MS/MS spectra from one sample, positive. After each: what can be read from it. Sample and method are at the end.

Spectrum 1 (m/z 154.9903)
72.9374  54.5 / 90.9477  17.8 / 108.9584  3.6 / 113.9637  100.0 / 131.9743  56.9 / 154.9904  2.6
Reads as inorganic or metal-containing ion. tR 5.2 min.

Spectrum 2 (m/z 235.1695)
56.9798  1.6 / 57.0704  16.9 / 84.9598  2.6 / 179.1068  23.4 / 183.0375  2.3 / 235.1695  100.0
Ion C15H23O2+, likely [M+H]+ of C15H22O2; structure open. tR 5.3 min.
Peak formulas, by exact mass: 57.0704 = C4H9+; 179.1068 = C11H15O2+ (loss of C4H8); 235.1695 = C15H23O2+ (precursor)
Possible structures for C15H22O2 [M+H]+ (probability): 3,5-Ditert-butyl-4-hydroxybenzaldehyde, CC(C)(C)c1cc(C=O)cc(C(C)(C)C)c1O: 32%; 3,5-Di-tert-butylsalicylaldehyde, CC(C)(C)c1cc(C=O)c(O)c(C(C)(C)C)c1: 9%; [2,6-di(butan-2-yl)phenyl] formate, CCC(C)c1cccc(C(C)CC)c1OC=O: 3%; not listed: 56%

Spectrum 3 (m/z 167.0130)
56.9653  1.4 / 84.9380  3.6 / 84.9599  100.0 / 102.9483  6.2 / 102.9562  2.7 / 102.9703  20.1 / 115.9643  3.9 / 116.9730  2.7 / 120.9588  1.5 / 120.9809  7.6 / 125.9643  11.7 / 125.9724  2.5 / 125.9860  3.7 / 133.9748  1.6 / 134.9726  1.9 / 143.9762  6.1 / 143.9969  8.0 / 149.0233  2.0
Reads as inorganic or metal-containing ion. tR 5.4 min.

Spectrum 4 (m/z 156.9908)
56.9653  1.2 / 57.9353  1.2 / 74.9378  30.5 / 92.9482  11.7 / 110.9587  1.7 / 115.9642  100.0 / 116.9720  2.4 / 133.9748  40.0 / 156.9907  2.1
Reads as inorganic or metal-containing ion. tR 5.5 min.

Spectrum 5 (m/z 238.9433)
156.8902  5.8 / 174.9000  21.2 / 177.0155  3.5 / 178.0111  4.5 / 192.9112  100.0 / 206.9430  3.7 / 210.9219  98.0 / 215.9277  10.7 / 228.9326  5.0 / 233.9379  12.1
Reads as inorganic or metal-containing ion. tR 5.5 min.

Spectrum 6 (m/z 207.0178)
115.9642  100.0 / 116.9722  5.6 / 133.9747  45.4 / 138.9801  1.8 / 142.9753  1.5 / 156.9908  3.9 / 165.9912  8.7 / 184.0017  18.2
Reads as inorganic or metal-containing ion. A better scan would help confirm this. tR 5.5 min.

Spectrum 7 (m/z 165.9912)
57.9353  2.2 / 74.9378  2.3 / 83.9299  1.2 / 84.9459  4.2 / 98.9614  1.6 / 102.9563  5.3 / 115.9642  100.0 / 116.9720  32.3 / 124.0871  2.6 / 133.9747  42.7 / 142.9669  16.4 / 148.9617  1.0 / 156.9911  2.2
Reads as inorganic or metal-containing ion. tR 5.5 min.

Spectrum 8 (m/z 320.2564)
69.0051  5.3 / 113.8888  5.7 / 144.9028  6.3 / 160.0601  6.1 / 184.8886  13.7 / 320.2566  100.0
Composition C18H35NNaO2+; not identified further. Another ion of the same compound would help confirm this. tR 5.5 min.

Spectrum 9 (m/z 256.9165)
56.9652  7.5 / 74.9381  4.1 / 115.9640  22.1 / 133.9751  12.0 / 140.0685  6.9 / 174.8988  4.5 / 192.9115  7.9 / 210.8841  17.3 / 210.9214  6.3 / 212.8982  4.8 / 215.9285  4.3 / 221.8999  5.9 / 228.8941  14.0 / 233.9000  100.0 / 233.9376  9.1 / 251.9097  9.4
Reads as inorganic or metal-containing ion. tR 5.7 min.

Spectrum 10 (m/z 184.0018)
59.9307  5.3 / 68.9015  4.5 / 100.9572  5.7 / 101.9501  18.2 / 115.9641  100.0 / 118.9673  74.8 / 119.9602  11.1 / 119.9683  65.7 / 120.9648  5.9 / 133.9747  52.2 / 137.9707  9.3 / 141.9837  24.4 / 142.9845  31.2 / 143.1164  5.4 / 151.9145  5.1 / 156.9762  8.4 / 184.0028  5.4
Reads as inorganic or metal-containing ion. tR 5.8 min.

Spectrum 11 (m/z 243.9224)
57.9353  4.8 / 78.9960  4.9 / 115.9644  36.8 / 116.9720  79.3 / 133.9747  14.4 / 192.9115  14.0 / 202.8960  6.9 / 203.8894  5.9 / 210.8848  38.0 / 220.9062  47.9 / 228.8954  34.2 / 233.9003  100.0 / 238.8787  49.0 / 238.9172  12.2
Reads as inorganic or metal-containing ion. tR 5.8 min.

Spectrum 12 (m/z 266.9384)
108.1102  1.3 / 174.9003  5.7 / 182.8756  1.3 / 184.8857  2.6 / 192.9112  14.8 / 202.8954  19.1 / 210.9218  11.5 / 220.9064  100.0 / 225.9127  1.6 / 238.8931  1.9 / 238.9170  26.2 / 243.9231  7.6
Reads as inorganic or metal-containing ion. tR 5.8 min.

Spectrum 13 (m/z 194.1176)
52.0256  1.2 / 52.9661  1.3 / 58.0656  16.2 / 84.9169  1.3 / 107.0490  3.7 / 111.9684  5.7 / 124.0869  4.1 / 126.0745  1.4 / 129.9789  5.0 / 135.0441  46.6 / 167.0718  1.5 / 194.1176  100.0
[M]+ of C11H16NO2; best candidate, uncertain: (4-carboxyphenyl)methyl-trimethylazanium, C[N+](C)(C)Cc1ccc(C(=O)O)cc1. tR 5.8 min.
Peak formulas, by exact mass: 58.0656 = C3H8N+; 107.0490 = C7H7O+ (loss of C4H9NO); 135.0441 = C8H7O2+ (loss of C3H9N); 194.1176 = C11H16NO2+ (precursor)
Possible structures for C11H16NO2 [M]+ (probability): (4-carboxyphenyl)methyl-trimethylazanium, C[N+](C)(C)Cc1ccc(C(=O)O)cc1: 57%; (3-carboxyphenyl)methyl-trimethylazanium, C[N+](C)(C)Cc1cccc(C(=O)O)c1: 6%; not listed: 37%

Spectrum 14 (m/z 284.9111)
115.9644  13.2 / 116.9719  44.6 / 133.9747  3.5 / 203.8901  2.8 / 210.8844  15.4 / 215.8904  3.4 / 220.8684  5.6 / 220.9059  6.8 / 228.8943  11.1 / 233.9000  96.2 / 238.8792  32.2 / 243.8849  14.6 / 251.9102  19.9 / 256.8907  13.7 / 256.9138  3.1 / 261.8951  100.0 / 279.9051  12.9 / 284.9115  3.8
Reads as inorganic or metal-containing ion. tR 6.0 min.

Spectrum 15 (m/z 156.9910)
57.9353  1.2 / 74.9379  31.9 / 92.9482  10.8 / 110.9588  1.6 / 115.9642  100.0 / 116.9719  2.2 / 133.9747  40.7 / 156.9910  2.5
Reads as inorganic or metal-containing ion. tR 6.2 min.

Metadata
MS platform: Q Exactive
Run type: blank
Project: Pilot Data - Human Rheumatoid arthritis
